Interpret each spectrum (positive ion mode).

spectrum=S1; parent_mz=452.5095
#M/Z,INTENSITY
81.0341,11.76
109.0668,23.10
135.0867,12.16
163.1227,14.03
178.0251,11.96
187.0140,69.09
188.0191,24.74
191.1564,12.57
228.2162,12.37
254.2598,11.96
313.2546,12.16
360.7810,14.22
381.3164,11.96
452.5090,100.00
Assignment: Low-mass fragments fit 163.1227 C10H15N2+, 81.0341 C5H5O+. No confident formula. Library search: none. Observed at 401 s.

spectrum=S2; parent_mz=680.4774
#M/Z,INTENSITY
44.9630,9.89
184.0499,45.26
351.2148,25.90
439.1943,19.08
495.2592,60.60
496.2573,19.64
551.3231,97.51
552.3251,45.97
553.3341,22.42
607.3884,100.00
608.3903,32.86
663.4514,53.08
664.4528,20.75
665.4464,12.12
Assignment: Tentative composition C42H67NO4P+. This scan alone may not settle the call. Observed at 395 s.

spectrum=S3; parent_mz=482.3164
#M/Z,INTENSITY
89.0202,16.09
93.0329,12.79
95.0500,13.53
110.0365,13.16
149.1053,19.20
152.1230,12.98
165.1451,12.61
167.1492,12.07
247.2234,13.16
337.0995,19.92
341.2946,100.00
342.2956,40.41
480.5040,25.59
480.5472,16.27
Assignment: Low-mass fragments fit 95.0500 C6H7O+. No confident formula. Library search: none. Observed at 346 s.

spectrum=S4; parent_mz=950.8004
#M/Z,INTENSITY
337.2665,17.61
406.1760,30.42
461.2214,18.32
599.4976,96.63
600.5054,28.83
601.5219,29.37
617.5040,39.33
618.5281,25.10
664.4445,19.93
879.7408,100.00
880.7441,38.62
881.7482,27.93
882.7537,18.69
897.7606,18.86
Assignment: Tentative composition C57H108NO9+. Observed at 394 s.

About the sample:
Species: Homo sapiens
MS platform: maXis
Method: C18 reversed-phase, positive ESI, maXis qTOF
Material: sputum
Study: Cross Sectional CF Sputum Samples
Accession: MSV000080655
